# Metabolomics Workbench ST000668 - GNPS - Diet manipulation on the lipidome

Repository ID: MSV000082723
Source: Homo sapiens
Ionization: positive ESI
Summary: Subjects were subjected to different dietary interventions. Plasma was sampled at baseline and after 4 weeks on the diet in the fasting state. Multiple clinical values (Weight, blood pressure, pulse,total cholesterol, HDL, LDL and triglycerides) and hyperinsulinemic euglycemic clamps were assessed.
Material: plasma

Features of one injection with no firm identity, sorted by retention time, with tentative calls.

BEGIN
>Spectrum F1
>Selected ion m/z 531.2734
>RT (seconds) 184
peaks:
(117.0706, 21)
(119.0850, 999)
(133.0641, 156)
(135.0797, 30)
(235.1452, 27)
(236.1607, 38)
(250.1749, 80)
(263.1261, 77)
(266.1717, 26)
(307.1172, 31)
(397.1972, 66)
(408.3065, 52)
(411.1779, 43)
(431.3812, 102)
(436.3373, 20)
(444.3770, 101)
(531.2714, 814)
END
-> Best ion formula, uncertain: C33H39O6+. This ion alone may not settle the call.
Fragment ions: m/z 119.0850 C9H11+ | m/z 133.0641 C9H9O+ | m/z 263.1261 C15H19O4+ | m/z 411.1779 C24H27O6+ | m/z 531.2714 C33H39O6+ (precursor)

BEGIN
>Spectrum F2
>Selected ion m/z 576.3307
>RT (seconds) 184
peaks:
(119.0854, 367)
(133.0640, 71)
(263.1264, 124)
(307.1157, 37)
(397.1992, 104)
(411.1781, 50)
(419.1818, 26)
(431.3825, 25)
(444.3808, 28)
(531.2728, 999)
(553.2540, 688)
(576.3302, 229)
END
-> Neutral losses: C2H7N to 531.2728. Small ions: 119.0854 C9H11+. No confident formula. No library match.

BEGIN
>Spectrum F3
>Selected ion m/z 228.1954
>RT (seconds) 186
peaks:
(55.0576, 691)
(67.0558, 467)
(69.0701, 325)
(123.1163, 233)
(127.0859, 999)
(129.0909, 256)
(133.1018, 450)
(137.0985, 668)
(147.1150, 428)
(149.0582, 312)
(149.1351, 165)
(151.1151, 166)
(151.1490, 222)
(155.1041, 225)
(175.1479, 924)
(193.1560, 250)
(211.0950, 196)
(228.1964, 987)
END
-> Ion formula C13H26NO2+; adduct and structure open. Some main peaks are unassigned, so the spectrum may be mixed.

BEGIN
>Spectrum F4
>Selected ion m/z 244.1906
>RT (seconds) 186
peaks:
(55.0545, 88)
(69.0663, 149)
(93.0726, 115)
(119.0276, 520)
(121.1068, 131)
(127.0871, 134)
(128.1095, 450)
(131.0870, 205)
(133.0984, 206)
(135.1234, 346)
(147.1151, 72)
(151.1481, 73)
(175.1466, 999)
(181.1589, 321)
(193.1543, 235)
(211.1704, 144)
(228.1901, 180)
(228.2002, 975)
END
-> Ion formula C13H26NO3+; adduct and structure open. This scan alone may not settle the call. Some main peaks are unassigned, so the spectrum may be mixed.

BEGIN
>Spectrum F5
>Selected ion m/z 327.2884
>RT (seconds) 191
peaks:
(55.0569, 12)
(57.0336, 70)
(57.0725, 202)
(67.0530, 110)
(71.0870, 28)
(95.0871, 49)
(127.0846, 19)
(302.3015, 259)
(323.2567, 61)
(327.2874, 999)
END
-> Best ion formula, uncertain: C20H39O3+. This scan alone may not settle the call.

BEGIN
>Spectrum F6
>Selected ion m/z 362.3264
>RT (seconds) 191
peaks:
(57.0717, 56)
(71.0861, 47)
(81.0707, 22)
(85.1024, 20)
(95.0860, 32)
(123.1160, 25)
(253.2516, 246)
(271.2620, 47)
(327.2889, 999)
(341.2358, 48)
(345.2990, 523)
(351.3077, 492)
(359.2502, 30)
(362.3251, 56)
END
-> Likely the lipid MG 17:0 (C20H40O4, [M+NH4]+).
Fragment ions: m/z 71.0861 C5H11+ | m/z 253.2516 C17H33O+ | m/z 271.2620 C17H35O2+ (C3H9NO2 lost) | m/z 327.2889 C20H39O3+ (H2O + NH3 lost) | m/z 345.2990 C20H41O4+ (NH3 lost) | m/z 362.3251 C20H44NO4+ (precursor)

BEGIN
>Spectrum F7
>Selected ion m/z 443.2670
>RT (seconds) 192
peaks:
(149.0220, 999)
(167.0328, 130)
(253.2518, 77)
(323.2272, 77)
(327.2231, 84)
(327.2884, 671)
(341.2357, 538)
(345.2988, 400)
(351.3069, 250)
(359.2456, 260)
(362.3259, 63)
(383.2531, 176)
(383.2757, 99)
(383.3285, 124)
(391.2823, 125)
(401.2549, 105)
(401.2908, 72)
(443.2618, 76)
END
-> Neutral losses: C2H2O to 401.2549. Candidate ion formulas, none certain: C20H45O6P2+, score 0.19. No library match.

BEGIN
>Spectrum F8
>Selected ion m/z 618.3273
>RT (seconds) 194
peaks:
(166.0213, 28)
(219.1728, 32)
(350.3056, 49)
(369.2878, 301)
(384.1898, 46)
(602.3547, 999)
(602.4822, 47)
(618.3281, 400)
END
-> Best ion formula, uncertain: C34H49KN3O5+. This ion alone may not settle the call. Some main peaks are unassigned, so the spectrum may be mixed.

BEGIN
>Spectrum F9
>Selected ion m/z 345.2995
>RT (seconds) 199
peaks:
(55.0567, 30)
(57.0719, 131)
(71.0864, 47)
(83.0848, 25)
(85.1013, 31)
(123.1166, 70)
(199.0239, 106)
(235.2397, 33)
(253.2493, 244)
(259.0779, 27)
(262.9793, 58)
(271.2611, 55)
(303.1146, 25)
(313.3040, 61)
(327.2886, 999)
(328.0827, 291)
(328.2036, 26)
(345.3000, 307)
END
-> Tentatively the lipid MG 17:0 (C20H40O4, [M+H]+). This scan alone may not settle the call.
Fragment ions: m/z 123.1166 C9H15+ | m/z 271.2611 C17H35O2+ (C3H6O2 lost) | m/z 327.2886 C20H39O3+ (H2O lost) | m/z 345.3000 C20H41O4+ (precursor)

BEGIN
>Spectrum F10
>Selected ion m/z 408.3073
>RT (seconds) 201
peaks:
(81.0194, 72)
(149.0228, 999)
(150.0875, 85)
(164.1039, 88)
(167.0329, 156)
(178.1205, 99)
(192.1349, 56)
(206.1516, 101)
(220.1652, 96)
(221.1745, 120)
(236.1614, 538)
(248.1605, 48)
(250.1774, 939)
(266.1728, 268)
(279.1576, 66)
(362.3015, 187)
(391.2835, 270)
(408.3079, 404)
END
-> Best ion formula, uncertain: C22H43NNaO4+.
Fragment ions: m/z 150.0875 C7H13NNaO+ | m/z 164.1039 C8H15NNaO+ | m/z 178.1205 C9H17NNaO+ | m/z 192.1349 C10H19NNaO+ | m/z 206.1516 C11H21NNaO+ | m/z 220.1652 C12H23NNaO+ | m/z 221.1745 C11H25O4+ | m/z 236.1614 C12H23NNaO2+ | m/z 248.1605 C13H23NNaO2+ | m/z 250.1774 C13H25NNaO2+ | m/z 266.1728 C13H25NNaO3+ | m/z 362.3015 C21H41NNaO2+ (CH2O2 lost) | m/z 408.3079 C22H43NNaO4+ (precursor)

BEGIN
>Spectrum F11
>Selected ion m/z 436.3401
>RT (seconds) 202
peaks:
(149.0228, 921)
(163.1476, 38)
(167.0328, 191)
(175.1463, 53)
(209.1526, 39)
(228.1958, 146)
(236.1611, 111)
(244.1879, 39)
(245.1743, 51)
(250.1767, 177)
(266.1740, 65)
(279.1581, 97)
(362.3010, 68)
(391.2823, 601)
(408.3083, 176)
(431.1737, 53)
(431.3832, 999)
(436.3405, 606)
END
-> Best ion formula, uncertain: C26H46NO4+.
Fragment ions: m/z 149.0228 C8H5O3+ | m/z 167.0328 C8H7O4+ | m/z 228.1958 C13H26NO2+ | m/z 245.1743 C13H25O4+ | m/z 266.1740 C15H24NO3+ | m/z 279.1581 C16H23O4+ | m/z 391.2823 C24H39O4+ (C2H7N lost) | m/z 408.3083 C24H42NO4+ (C2H4 lost) | m/z 436.3405 C26H46NO4+ (precursor)

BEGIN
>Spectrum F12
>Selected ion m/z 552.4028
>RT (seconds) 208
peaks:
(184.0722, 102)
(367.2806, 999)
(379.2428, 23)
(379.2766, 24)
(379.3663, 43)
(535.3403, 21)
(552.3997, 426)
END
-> Best ion formula, uncertain: C28H59NO7P+. This scan alone may not settle the call.

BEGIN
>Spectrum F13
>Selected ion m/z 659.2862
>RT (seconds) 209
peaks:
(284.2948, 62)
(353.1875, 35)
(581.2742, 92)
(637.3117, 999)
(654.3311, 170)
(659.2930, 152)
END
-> Best ion formula, uncertain: C33H50NaO8P2+. Some main peaks are unassigned, so the spectrum may be mixed.

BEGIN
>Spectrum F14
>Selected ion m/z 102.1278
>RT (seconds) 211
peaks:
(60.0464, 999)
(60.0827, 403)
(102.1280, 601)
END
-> Best ion formula, uncertain: C6H16N+. Some main peaks are unassigned, so the spectrum may be mixed.

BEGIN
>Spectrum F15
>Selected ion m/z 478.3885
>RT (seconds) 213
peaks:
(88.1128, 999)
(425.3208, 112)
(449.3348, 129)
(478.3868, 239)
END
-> Best ion formula, uncertain: C29H52NO4+. This scan alone may not settle the call.
Fragment ions: m/z 88.1128 C5H14N+ | m/z 478.3868 C29H52NO4+ (precursor)

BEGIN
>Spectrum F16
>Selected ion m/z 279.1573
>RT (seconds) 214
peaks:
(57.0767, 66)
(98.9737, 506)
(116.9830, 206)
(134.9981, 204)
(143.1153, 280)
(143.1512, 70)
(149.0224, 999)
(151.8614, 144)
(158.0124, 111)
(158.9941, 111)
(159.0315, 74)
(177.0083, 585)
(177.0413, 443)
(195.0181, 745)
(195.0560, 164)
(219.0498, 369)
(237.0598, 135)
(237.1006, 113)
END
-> Ion C16H23O4+, likely [M+H]+ of C16H22O4; structure open. Some main peaks are unassigned, so the spectrum may be mixed.

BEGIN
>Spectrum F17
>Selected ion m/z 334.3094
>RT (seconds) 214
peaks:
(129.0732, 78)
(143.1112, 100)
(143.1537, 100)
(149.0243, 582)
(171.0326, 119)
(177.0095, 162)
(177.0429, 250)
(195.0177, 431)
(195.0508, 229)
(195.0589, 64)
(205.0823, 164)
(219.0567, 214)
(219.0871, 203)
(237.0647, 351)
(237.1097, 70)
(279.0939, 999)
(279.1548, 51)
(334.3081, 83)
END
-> Ion formula C22H40NO+; adduct and structure open. This scan alone may not settle the call. Some main peaks are unassigned, so the spectrum may be mixed.

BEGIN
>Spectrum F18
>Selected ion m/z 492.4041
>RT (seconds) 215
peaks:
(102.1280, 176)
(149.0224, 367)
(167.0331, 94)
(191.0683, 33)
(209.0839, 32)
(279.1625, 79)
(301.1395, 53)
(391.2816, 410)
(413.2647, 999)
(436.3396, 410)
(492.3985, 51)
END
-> Best ion formula, uncertain: C30H54NO4+. This scan alone may not settle the call.
Fragment ions: m/z 102.1280 C6H16N+ | m/z 149.0224 C8H5O3+ | m/z 167.0331 C8H7O4+ | m/z 391.2816 C24H39O4+ | m/z 436.3396 C26H46NO4+ (C4H8 lost) | m/z 492.3985 C30H54NO4+ (precursor)

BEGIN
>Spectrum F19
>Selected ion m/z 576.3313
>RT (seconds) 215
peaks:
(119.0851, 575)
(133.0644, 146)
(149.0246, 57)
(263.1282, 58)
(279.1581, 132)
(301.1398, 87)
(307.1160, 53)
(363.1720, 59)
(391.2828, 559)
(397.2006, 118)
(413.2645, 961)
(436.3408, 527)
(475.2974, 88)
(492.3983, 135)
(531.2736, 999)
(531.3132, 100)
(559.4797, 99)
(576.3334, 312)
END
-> Neutral losses: C2H7N to 531.2736. Small ions: 119.0851 C9H11+. No confident formula. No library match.

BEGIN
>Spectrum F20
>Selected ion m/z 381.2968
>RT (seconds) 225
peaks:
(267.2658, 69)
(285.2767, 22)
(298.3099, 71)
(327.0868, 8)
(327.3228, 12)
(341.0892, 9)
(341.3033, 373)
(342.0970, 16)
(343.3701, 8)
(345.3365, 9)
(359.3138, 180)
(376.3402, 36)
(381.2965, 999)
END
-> Likely the lipid MG 18:0 (C21H42O4, [M+Na]+). This ion alone may not settle the call.
Fragment ions: m/z 267.2658 C18H35O+ | m/z 285.2767 C18H37O2+ (C3H5NaO2 lost) | m/z 341.3033 C21H41O3+ (HNaO lost) | m/z 381.2965 C21H42NaO4+ (precursor)

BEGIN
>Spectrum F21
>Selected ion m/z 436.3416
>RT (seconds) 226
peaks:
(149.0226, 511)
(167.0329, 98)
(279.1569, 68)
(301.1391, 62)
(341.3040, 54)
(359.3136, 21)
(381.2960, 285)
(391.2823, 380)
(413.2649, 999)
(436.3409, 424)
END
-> Ion formula C26H46NO4+; adduct and structure open. This scan alone may not settle the call.

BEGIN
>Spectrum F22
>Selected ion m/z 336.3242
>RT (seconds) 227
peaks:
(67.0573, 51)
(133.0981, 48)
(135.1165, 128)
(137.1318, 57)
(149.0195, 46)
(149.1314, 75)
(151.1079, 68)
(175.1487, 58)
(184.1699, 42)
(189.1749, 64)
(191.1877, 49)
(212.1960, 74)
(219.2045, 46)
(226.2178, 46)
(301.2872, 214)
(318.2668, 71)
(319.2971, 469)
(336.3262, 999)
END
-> Best ion formula, uncertain: C22H42NO+.
Fragment ions: m/z 135.1165 C10H15+ | m/z 137.1318 C10H17+ | m/z 149.1314 C11H17+ | m/z 184.1699 C11H22NO+ | m/z 301.2872 C22H37+ (H2O + NH3 lost) | m/z 319.2971 C22H39O+ (NH3 lost) | m/z 336.3262 C22H42NO+ (precursor)

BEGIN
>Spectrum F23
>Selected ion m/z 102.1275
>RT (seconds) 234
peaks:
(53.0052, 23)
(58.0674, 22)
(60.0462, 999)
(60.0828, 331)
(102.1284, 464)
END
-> Best ion formula, uncertain: C6H16N+. Some main peaks are unassigned, so the spectrum may be mixed.

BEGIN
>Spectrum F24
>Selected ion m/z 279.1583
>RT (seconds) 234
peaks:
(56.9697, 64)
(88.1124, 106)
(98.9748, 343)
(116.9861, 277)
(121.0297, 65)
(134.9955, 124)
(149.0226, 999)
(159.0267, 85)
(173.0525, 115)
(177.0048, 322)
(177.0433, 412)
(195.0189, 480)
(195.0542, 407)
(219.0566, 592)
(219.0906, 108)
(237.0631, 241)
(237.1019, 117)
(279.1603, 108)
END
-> Ion C16H23O4+, likely [M+H]+ of C16H22O4; structure open. Some main peaks are unassigned, so the spectrum may be mixed.

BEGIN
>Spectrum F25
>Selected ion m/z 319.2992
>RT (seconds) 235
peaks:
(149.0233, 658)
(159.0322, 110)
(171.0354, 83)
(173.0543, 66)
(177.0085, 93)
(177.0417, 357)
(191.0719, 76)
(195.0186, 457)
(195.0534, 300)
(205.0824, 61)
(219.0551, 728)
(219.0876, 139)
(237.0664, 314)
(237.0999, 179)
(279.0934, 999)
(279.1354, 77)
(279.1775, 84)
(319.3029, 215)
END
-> Best ion formula, uncertain: C22H39O+. This ion alone may not settle the call. Some main peaks are unassigned, so the spectrum may be mixed.
